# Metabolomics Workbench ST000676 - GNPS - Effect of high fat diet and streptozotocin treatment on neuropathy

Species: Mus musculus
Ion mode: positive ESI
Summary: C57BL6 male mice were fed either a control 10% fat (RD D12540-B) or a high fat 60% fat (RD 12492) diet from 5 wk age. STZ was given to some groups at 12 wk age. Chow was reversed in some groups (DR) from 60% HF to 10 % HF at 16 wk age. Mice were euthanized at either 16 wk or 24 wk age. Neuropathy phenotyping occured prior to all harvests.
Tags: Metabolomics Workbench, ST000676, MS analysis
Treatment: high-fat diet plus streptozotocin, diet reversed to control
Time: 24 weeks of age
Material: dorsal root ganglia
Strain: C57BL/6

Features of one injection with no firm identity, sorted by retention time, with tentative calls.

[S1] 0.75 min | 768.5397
768.5372 | 28% C42H70N7O6+ precursor
751.5098 | 11% C42H67N6O6+ (NH3 lost)
393.2839 | 63%
376.2599 | 100% C21H34N3O3+
Annotation?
C42H70N7O6+; most likely C21H33N3O3 as [2M+NH4]+. No structure assigned. Another ion of the same compound would help confirm this.

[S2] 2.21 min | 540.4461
540.4466 | 100% C28H62NO8+ precursor
523.4229 | 52% C28H59O8+ (NH3 lost)
502.2774 | 17%
447.3524 | 6%
441.2141 | 21%
319.2595 | 5%
261.1144 | 3%
261.0996 | 2%
224.0650 | 2%
213.2282 | 3%
57.0704 | 5% C4H9+
What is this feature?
Tentative composition C28H62NO8+. This scan alone may not settle the call.
Ranked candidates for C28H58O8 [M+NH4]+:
- CCCCCCCCCCCCCCOCCOCCOCCOCCOCCOCCOCCO 0.17
- CCCCCCCCCCCCC(C)OCCOCCOCCOCCOCCOCCOCCO (in silico) 0.04
- none of these 0.79

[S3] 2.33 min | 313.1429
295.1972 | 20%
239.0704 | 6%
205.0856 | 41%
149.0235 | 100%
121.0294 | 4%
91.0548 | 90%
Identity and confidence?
Candidate ion formulas, none certain: C19H21O4+ (score 0.93, explains 57%). The first would be C19H20O4 as [M+H]+. Assuming C19H21O4+: fragment formulas: 239.0704 C15H11O3+, 205.0856 C12H13O3+, 149.0235 C8H5O3+, 91.0548 C7H7+. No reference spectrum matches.

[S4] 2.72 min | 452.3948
452.3935 | 78% C24H54NO6+ precursor
435.3654 | 100% C24H51O6+ (NH3 lost)
434.4014 | 15%
417.3228 | 4%
395.3721 | 4%
392.2546 | 4%
308.2891 | 17%
239.1596 | 5%
239.1430 | 18%
177.1157 | 8%
169.1686 | 15%
149.0236 | 4%
133.0895 | 8%
133.0816 | 6%
100.1148 | 7%
89.0614 | 6%
What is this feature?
Tentatively CCCCCCCCCCCCCCOCCOCCOCCOCCOCCO or a related isomer (C24H50O6, [M+NH4]+). Likely class: Organooxygen compounds. This scan alone may not settle the call.
Ranked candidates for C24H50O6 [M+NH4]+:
- CCCCCCCCCCCCCCOCCOCCOCCOCCOCCO 0.58
- none of these 0.42

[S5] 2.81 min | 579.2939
579.2910 | 17% C32H44NaO8+ precursor
301.1400 | 100% C16H22NaO4+
Annotation?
Tentative composition C32H44NaO8+.

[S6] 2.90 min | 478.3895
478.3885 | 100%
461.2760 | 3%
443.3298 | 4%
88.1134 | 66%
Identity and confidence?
Ion formula C29H52NO4+; adduct and structure open. This scan alone may not settle the call.

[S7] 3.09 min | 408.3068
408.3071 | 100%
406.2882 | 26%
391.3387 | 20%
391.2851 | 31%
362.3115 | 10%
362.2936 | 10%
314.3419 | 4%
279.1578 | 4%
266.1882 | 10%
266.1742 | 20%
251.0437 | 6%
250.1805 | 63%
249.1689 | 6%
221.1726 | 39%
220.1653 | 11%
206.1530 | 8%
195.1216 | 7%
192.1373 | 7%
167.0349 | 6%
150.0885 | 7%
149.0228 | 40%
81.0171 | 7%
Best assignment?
Tentative composition C22H43NNaO4+. Another ion of the same compound would help confirm this.

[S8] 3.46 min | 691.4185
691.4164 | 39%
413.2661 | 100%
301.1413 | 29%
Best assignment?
Tentative composition C40H60NaO8+. This scan alone may not settle the call.

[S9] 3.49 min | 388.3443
388.3449 | 35% C22H46NO4+ precursor
371.3159 | 100% C22H43O4+ (NH3 lost)
371.2494 | 8%
371.2275 | 11%
353.3100 | 4%
309.2819 | 7%
296.3284 | 5% C20H42N+ (C2H4O4 lost)
259.1906 | 22% C14H27O4+ (C8H19N lost)
241.1813 | 18%
147.0667 | 17%
129.0533 | 54% C6H9O3+
111.0451 | 17%
101.0579 | 7%
88.1112 | 5%
83.0466 | 5%
What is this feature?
Tentative composition C22H46NO4+. Another ion of the same compound would help confirm this.

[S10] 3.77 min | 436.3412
436.3427 | 100% C26H46NO4+ precursor
419.3938 | 3%
419.3651 | 3%
401.3549 | 2%
391.2819 | 53% C24H39O4+ (C2H7N lost)
377.1301 | 15%
376.3162 | 4%
284.3370 | 3%
279.1643 | 5%
261.0417 | 5%
167.0357 | 7%
149.0235 | 43% C8H5O3+
Which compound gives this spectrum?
Tentative composition C26H46NO4+. This scan alone may not settle the call.
Ranked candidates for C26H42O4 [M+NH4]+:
- Dinonyl phthalate, CCCCCCCCCOC(=O)c1ccccc1C(=O)OCCCCCCCCC 0.08
- 2-octadecoxycarbonylbenzoic acid, CCCCCCCCCCCCCCCCCCOC(=O)c1ccccc1C(=O)O 0.06
- Octyl decyl phthalate, CCCCCCCCCCOC(=O)c1ccccc1C(=O)OCCCCCCCC 0.04
- none of these 0.82

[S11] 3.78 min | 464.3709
464.3708 | 100% C28H50NO4+ precursor
429.3834 | 4%
429.0998 | 7%
423.3224 | 14%
343.0226 | 8%
171.1335 | 2%
97.0642 | 2% C6H9O+
88.1105 | 6%
74.0973 | 45% C4H12N+
What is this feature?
Tentative composition C28H50NO4+. This scan alone may not settle the call.

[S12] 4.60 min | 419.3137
419.3170 | 100% C26H43O4+ precursor
363.2022 | 7%
362.1900 | 4%
293.1760 | 10% C17H25O4+ (C9H18 lost)
275.1645 | 19% C17H23O3+ (C9H20O lost)
167.0318 | 7%
149.0222 | 66% C8H5O3+
127.1469 | 11% C9H19+
85.1016 | 9% C6H13+
71.0870 | 10%
57.0721 | 7%
Annotation?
[M+H]+ of C26H42O4; probably Diisononyl phthalate, CC(C)CCCCCCOC(=O)c1ccccc1C(=O)OCCCCCCC(C)C or a near isomer. Likely class: Benzene and substituted derivatives.
Ranked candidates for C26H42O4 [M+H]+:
- Diisononyl phthalate, CC(C)CCCCCCOC(=O)c1ccccc1C(=O)OCCCCCCC(C)C 0.76
- Bis(3,5,5-trimethylhexyl) phthalate, CC(CCOC(=O)c1ccccc1C(=O)OCCC(C)CC(C)(C)C)CC(C)(C)C 0.08
- none of these 0.16

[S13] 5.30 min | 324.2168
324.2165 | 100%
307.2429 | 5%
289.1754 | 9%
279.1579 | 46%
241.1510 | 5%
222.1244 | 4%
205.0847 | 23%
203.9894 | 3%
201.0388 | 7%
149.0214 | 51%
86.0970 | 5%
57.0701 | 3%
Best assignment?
Tentative composition C18H30NO4+. This scan alone may not settle the call.

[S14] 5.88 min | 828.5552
828.5513 | 100% C46H80NNaO8P+ precursor
811.5505 | 1%
810.6755 | 1%
770.5560 | 2%
769.4849 | 11%
752.6478 | 1%
748.6176 | 1%
748.5943 | 1%
741.4653 | 3% C41H69NNaO7P+•
645.4819 | 12%
569.5764 | 1%
569.5183 | 1%
551.5001 | 2%
313.2726 | 1% C19H37O3+
298.3481 | 10% C20H44N+
184.0714 | 1%
Which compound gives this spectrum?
C46H80NNaO8P+; most likely C46H80NO8P as [M+Na]+. No structure assigned. Likely class: Glycerophospholipids.

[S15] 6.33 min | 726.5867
726.5883 | 56% C42H80NO8+ precursor
708.5770 | 100% C42H78NO7+ (H2O lost)
564.5316 | 7% C36H70NO3+ (C6H10O5 lost)
546.5251 | 47% C36H68NO2+ (C6H12O6 lost)
528.5146 | 12% C36H66NO+ (C6H14O7 lost)
262.2536 | 32% C18H32N+
Annotation?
A weak lead: HexCer 36:2;O2, C42H79NO8, [M+H]+.

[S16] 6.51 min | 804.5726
804.5719 | 100% C43H83NO10P+ precursor
746.5656 | 78% C41H81NO8P+ (C2H2O2 lost)
745.4753 | 3%
605.5500 | 61% C39H73O4+ (C4H10NO6P lost)
184.0729 | 11% C5H15NO4P+
Best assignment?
Tentative composition C43H83NO10P+. This scan alone may not settle the call.
Ranked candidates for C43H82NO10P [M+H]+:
- CCCCCCCCC=CCCCCCCCC(=O)OC(COC(=O)CCCCCCCCCCCCCCCCC)COP(=O)(O)OCCNCC(=O)O 0.12
- PT(18:0/18:1(9Z)), CCCCCCCCC=CCCCCCCCC(=O)OC(COC(=O)CCCCCCCCCCCCCCCCC)COP(=O)(O)OC(C)C(N)C(=O)O 0.04
- none of these 0.84

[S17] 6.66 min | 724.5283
724.5278 | 100% C41H75NO7P+ precursor
706.5194 | 4% C41H73NO6P+ (H2O lost)
583.5089 | 25% C39H67O3+ (C2H8NO4P lost)
484.2807 | 7% C25H43NO6P+
364.2615 | 42%
361.2740 | 66% C23H37O3+
279.2669 | 4% C19H35O+
269.2257 | 3% C20H29+
266.2842 | 3% C18H36N+
203.1787 | 3% C15H23+
Annotation?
A weak lead: PE O-36:5, C41H74NO7P, [M+H]+.

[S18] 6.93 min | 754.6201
754.6204 | 49% C44H84NO8+ precursor
736.6099 | 100% C44H82NO7+ (H2O lost)
592.5667 | 7% C38H74NO3+ (C6H10O5 lost)
574.5562 | 46% C38H72NO2+ (C6H12O6 lost)
556.5468 | 14% C38H70NO+ (C6H14O7 lost)
262.2530 | 29% C18H32N+
What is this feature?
A weak lead: HexCer 38:2;O2, C44H83NO8, [M+H]+.

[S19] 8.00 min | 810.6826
810.6811 | 48% C48H92NO8+ precursor
792.6730 | 100% C48H90NO7+ (H2O lost)
648.6299 | 8% C42H82NO3+ (C6H10O5 lost)
630.6196 | 54% C42H80NO2+ (C6H12O6 lost)
612.6093 | 18% C42H78NO+ (C6H14O7 lost)
264.2690 | 9% C18H34N+
262.2533 | 16% C18H32N+
What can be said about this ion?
A weak lead: HexCer 42:2;O2, C48H91NO8, [M+H]+.

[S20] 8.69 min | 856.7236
856.7220 | 48% C50H98NO9+ precursor
838.7136 | 100% C50H96NO8+ (H2O lost)
676.6609 | 38% C44H86NO3+ (C6H12O6 lost)
658.6506 | 31% C44H84NO2+ (C6H14O7 lost)
646.6474 | 6% C43H84NO2+
264.2679 | 9% C18H34N+
Which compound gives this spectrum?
A weak lead: HexCer 44:1;O3, C50H97NO9, [M+H]+.

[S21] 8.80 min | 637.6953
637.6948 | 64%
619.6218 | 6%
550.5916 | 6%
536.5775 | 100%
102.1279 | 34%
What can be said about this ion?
Reads as inorganic or metal-containing ion.

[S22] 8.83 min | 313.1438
313.1479 | 41%
271.9417 | 10%
205.0835 | 25%
149.0228 | 100% C8H5O3+ (C11H16O lost)
121.0267 | 5%
95.0840 | 4%
91.0555 | 73%
65.0394 | 5% C5H5+
Identity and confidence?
[M+H]+ of C19H20O4; probably Benzyl butyl phthalate, CCCCOC(=O)c1ccccc1C(=O)OCc1ccccc1 or a near isomer. Likely class: Benzene and substituted derivatives. This scan alone may not settle the call.
Ranked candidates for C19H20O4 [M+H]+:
- Benzyl butyl phthalate, CCCCOC(=O)c1ccccc1C(=O)OCc1ccccc1 0.72
- none of these 0.28

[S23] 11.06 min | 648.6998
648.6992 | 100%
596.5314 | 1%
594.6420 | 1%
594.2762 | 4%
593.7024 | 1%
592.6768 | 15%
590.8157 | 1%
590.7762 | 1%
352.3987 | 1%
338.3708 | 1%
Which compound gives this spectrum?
Candidate ion formulas, none certain: C44H90NO+ (score 0.12, explains 28%). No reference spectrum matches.
